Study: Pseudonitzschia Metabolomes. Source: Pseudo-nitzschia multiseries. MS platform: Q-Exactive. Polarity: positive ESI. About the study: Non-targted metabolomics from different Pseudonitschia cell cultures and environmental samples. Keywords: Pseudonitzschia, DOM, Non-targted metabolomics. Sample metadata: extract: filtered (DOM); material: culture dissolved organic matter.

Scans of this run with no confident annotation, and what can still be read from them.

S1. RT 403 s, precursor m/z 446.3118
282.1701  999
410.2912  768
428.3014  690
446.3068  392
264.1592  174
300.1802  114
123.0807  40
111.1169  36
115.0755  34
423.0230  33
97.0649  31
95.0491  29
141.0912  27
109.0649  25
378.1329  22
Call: Precursor loses H2O to 428.3014, 2 H2O to 410.2912. Ranked ion formulas (unconfirmed): C23H44NO7+ (score 0.89, explains 65%). Top candidate: [M+H]+ of C23H43NO7. If C23H44NO7+: main product ions: 428.3014 C23H42NO6+, 410.2912 C23H40NO5+, 300.1802 C15H26NO5+. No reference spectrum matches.

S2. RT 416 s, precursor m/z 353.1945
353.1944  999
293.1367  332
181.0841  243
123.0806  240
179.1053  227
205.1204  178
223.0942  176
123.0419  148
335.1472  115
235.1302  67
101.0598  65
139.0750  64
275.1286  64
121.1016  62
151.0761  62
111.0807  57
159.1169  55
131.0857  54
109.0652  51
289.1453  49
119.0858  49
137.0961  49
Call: Ion formula probably C17H30NaO6+. Another ion of the same compound would help confirm this.
Annotated peaks: 353.1944 precursor; 293.1367 C14H22NaO5+ (C3H8O lost); 235.1302 C12H20NaO3+; 223.0942 C10H16NaO4+; 205.1204 C11H18NaO2+; 181.0841 C8H14NaO3+; 179.1053 C9H16NaO2+; 159.1169 C12H15+; 151.0761 C9H11O2+; 139.0750 C8H11O2+; 137.0961 C9H13O+; 131.0857 C10H11+; 123.0806 C8H11O+; 123.0419 C5H8NaO2+; 121.1016 C9H13+; 119.0858 C9H11+; 111.0807 C7H11O+; 109.0652 C7H9O+; 101.0598 C5H9O2+

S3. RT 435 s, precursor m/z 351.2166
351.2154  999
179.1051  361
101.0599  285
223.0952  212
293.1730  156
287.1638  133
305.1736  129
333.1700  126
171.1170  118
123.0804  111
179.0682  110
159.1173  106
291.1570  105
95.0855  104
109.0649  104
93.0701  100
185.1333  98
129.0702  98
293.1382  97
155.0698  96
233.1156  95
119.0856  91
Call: Ion formula probably C20H31O5+. Another ion of the same compound would help confirm this.
Annotated peaks: 351.2154 precursor; 293.1382 C16H21O5+ (C4H10 lost); 287.1638 C18H23O3+ (C2H8O2 lost); 185.1333 C14H17+; 171.1170 C13H15+; 159.1173 C12H15+; 155.0698 C8H11O3+; 129.0702 C10H9+; 123.0804 C8H11O+; 119.0856 C9H11+; 109.0649 C7H9O+; 101.0599 C5H9O2+; 95.0855 C7H11+; 93.0701 C7H9+

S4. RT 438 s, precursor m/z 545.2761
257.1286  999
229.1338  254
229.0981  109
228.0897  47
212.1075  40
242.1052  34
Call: Ranked ion formulas (unconfirmed): C31H37N4O5+ (score 0.15, explains 95%). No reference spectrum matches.

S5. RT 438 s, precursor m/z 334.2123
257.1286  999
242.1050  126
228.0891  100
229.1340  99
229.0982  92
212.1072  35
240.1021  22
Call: Ion formula probably C18H28N3O3+.
Annotated peaks: 257.1286 C15H17N2O2+ (C3H11NO lost); 229.1340 C14H17N2O+

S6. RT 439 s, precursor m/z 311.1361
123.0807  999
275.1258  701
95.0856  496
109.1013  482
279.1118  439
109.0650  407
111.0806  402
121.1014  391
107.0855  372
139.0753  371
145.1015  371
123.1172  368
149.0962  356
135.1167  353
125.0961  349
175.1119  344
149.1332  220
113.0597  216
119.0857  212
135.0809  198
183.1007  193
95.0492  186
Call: Small ions: 149.1332 C11H17+, 149.0962 C10H13O+, 145.1015 C11H13+, 135.1167 C10H15+, 135.0809 C9H11O+, 125.0961 C8H13O+, 123.1172 C9H15+, 123.0807 C8H11O+, 121.1014 C9H13+, 119.0857 C9H11+, 113.0597 C6H9O2+, 111.0806 C7H11O+, 109.1013 C8H13+, 109.0650 C7H9O+, 107.0855 C8H11+, 95.0856 C7H11+, 95.0492 C6H7O+. No formula scored well. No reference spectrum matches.

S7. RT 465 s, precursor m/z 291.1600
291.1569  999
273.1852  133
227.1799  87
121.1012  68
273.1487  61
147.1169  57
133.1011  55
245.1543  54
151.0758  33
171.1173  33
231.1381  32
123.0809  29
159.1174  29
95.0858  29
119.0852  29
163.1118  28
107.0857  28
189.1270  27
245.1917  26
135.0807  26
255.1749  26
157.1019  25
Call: Precursor loses H2O to 273.1487, CH2O2 to 245.1543, C2H4O2 to 231.1381, C5H8O4 to 159.1174. Small ions: 171.1173 C13H15+, 163.1118 C11H15O+, 159.1174 C12H15+, 157.1019 C12H13+, 151.0758 C9H11O2+, 147.1169 C11H15+, 135.0807 C9H11O+, 133.1011 C10H13+, 123.0809 C8H11O+, 121.1012 C9H13+, 119.0852 C9H11+, 107.0857 C8H11+, 95.0858 C7H11+. No formula scored well. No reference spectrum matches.

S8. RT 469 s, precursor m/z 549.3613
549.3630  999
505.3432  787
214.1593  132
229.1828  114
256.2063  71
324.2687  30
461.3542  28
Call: Composition C26H54NaO10+; not identified further. Another ion of the same compound would help confirm this. Much of the strong signal is not assigned to this ion.

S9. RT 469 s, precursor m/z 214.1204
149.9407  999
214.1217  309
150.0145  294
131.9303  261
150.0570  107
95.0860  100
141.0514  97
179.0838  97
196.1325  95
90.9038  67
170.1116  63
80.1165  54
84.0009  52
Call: Composition C12H17NNaO+; not identified further. Another ion of the same compound would help confirm this. Much of the strong signal is not assigned to this ion.

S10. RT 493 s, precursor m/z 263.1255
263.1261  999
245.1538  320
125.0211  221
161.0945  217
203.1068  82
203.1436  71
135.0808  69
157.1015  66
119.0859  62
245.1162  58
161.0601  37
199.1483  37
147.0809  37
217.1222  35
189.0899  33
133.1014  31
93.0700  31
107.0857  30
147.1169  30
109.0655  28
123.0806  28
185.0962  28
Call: Ion C13H20NaO4+, likely [M+Na]+ of C13H20O4; structure open.
Annotated peaks: 263.1261 precursor; 203.1068 C13H15O2+ (H5NaO2 lost); 185.0962 C13H13O+ (H7NaO3 lost); 161.0945 C9H14NaO+; 161.0601 C10H9O2+; 157.1015 C12H13+; 147.1169 C11H15+; 147.0809 C10H11O+; 135.0808 C9H11O+; 133.1014 C10H13+; 125.0211 C4H6NaO3+; 123.0806 C8H11O+; 119.0859 C9H11+; 109.0655 C7H9O+; 107.0857 C8H11+; 93.0700 C7H9+

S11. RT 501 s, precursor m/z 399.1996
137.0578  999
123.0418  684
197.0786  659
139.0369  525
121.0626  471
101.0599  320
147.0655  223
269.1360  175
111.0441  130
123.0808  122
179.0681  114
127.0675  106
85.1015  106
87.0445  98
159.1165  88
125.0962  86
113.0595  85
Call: Ranked ion formulas (unconfirmed): C18H32NaO8+ (score 0.59, explains 96%). Top candidate: [M+Na]+ of C18H32O8. If C18H32NaO8+: fragments: 269.1360 C12H22NaO5+, 197.0786 C8H14NaO4+, 179.0681 C8H12NaO3+, 159.1165 C12H15+, 147.0655 C6H11O4+, 139.0369 C5H8NaO3+, 137.0578 C6H10NaO2+, 125.0962 C8H13O+, 123.0808 C8H11O+, 123.0418 C5H8NaO2+, 121.0626 C6H10NaO+, 113.0595 C6H9O2+, 111.0441 C6H7O2+, 101.0599 C5H9O2+, 87.0445 C4H7O2+, 85.1015 C6H13+. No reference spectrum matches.

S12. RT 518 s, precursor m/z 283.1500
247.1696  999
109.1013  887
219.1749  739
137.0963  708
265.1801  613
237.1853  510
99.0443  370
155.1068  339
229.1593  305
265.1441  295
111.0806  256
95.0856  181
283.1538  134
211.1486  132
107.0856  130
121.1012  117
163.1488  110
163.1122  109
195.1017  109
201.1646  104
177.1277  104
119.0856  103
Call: Small ions: 163.1488 C12H19+, 155.1068 C9H15O2+, 121.1012 C9H13+, 119.0856 C9H11+, 111.0806 C7H11O+, 109.1013 C8H13+, 107.0856 C8H11+, 99.0443 C5H7O2+, 95.0856 C7H11+. No formula scored well. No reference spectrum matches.

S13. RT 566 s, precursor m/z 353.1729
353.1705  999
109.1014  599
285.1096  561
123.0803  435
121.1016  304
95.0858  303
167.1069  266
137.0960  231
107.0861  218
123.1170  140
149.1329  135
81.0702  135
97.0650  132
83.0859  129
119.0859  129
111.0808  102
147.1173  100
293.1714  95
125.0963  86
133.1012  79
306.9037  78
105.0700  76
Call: Precursor loses C5H8 to 285.1096. Small ions: 149.1329 C11H17+, 147.1173 C11H15+, 137.0960 C9H13O+, 133.1012 C10H13+, 125.0963 C8H13O+, 123.1170 C9H15+, 123.0803 C8H11O+, 121.1016 C9H13+, 119.0859 C9H11+, 111.0808 C7H11O+, 109.1014 C8H13+, 107.0861 C8H11+, 105.0700 C8H9+, 97.0650 C6H9O+, 95.0858 C7H11+, 83.0859 C6H11+, 81.0702 C6H9+. Ranked ion formulas (unconfirmed): C15H30O7P+ (score 0.40, explains 93%); C20H26NaO4+ (score 0.11, explains 93%). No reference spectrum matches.

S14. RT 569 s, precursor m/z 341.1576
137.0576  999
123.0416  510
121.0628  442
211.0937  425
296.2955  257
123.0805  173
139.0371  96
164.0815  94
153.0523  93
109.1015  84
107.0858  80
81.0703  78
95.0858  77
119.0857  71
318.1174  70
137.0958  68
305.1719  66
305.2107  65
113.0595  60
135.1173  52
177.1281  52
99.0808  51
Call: Ion formula probably C15H26NaO7+.
Annotated peaks: 211.0937 C9H16NaO4+; 177.1281 C12H17O+; 153.0523 C6H10NaO3+; 139.0371 C5H8NaO3+; 137.0958 C9H13O+; 137.0576 C6H10NaO2+; 135.1173 C10H15+; 123.0805 C8H11O+; 123.0416 C5H8NaO2+; 121.0628 C6H10NaO+; 119.0857 C9H11+; 113.0595 C6H9O2+; 109.1015 C8H13+; 107.0858 C8H11+; 99.0808 C6H11O+; 95.0858 C7H11+; 81.0703 C6H9+

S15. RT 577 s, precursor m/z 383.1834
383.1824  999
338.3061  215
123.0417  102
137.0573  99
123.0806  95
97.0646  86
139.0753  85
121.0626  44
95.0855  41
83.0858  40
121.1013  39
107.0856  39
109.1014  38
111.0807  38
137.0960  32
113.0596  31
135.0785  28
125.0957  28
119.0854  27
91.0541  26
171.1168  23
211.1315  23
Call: Ion formula probably C21H28NaO5+.
Annotated peaks: 383.1824 precursor; 211.1315 C10H20NaO3+; 171.1168 C13H15+; 139.0753 C8H11O2+; 137.0960 C9H13O+; 137.0573 C6H10NaO2+; 135.0785 C7H12NaO+; 125.0957 C8H13O+; 123.0806 C8H11O+; 123.0417 C5H8NaO2+; 121.1013 C9H13+; 121.0626 C6H10NaO+; 119.0854 C9H11+; 113.0596 C6H9O2+; 111.0807 C7H11O+; 109.1014 C8H13+; 107.0856 C8H11+; 97.0646 C6H9O+; 95.0855 C7H11+; 91.0541 C7H7+; 83.0858 C6H11+

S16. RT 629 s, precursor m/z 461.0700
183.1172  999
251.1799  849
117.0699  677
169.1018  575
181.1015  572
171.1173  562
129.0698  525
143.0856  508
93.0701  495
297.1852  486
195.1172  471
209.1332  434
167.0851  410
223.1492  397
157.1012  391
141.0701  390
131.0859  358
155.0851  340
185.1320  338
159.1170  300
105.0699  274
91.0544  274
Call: Small ions: 171.1173 C13H15+, 169.1018 C13H13+, 159.1170 C12H15+, 157.1012 C12H13+, 143.0856 C11H11+, 141.0701 C11H9+, 131.0859 C10H11+, 129.0698 C10H9+, 117.0699 C9H9+, 105.0699 C8H9+, 93.0701 C7H9+, 91.0544 C7H7+. No formula scored well. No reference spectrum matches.

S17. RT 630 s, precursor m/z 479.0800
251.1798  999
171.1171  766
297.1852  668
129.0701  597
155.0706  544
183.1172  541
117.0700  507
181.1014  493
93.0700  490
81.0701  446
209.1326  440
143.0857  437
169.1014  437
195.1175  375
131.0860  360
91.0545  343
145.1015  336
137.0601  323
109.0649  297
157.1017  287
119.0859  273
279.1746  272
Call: Small ions: 171.1171 C13H15+, 169.1014 C13H13+, 157.1017 C12H13+, 155.0706 C8H11O3+, 145.1015 C11H13+, 143.0857 C11H11+, 137.0601 C8H9O2+, 131.0860 C10H11+, 129.0701 C10H9+, 119.0859 C9H11+, 117.0700 C9H9+, 109.0649 C7H9O+, 93.0700 C7H9+, 91.0545 C7H7+, 81.0701 C6H9+. No formula scored well. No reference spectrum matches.

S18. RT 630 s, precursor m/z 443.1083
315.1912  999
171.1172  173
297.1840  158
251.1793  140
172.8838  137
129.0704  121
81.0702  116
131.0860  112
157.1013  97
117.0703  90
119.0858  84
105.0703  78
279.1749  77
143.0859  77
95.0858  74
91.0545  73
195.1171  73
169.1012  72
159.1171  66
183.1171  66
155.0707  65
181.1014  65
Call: Small ions: 171.1172 C13H15+, 169.1012 C13H13+, 159.1171 C12H15+, 157.1013 C12H13+, 155.0707 C8H11O3+, 143.0859 C11H11+, 131.0860 C10H11+, 129.0704 C10H9+, 119.0858 C9H11+, 117.0703 C9H9+, 105.0703 C8H9+, 95.0858 C7H11+, 91.0545 C7H7+, 81.0702 C6H9+. No formula scored well. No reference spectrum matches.

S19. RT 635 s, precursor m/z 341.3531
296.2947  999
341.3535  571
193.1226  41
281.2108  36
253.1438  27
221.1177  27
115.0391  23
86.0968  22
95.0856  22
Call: [M+H]+ of C21H44N2O; a weak lead is N-[3-(dimethylamino)propyl]hexadecanamide, CCCCCCCCCCCCCCCC(=O)NCCCN(C)C or something close to it. Class: Fatty Acyls.
Chance of each structure for C21H44N2O [M+H]+: N-[3-(dimethylamino)propyl]hexadecanamide, CCCCCCCCCCCCCCCC(=O)NCCCN(C)C: 69%; other: 31%
Annotated peaks: 341.3535 precursor; 296.2947 C19H38NO+ (C2H7N lost)

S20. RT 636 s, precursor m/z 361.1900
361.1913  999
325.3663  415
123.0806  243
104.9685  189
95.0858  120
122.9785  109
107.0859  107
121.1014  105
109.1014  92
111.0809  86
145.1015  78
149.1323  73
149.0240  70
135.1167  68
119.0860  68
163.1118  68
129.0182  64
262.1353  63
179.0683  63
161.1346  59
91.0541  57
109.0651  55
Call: Small ions: 163.1118 C11H15O+, 149.1323 C11H17+, 145.1015 C11H13+, 135.1167 C10H15+, 129.0182 C5H5O4+, 123.0806 C8H11O+, 121.1014 C9H13+, 119.0860 C9H11+, 111.0809 C7H11O+, 109.1014 C8H13+, 109.0651 C7H9O+, 107.0859 C8H11+, 95.0858 C7H11+, 91.0541 C7H7+. No formula scored well. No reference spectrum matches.

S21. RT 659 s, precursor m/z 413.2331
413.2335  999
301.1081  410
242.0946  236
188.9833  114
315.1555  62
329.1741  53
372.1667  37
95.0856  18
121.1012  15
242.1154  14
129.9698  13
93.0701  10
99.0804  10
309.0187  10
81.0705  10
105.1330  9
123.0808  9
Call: Ion C20H38NaO5S+, likely [M+Na]+ of C20H38O5S; structure open.
Chance of each structure for C20H38O5S [M+Na]+: CCCCC(CC)COC(=O)CS(=O)CC(=O)OCC(CC)CCCC (in silico): 11%; other: 89%
Annotated peaks: 413.2335 precursor; 301.1081 C12H22NaO5S+; 188.9833 C4H6NaO5S+; 95.0856 C7H11+
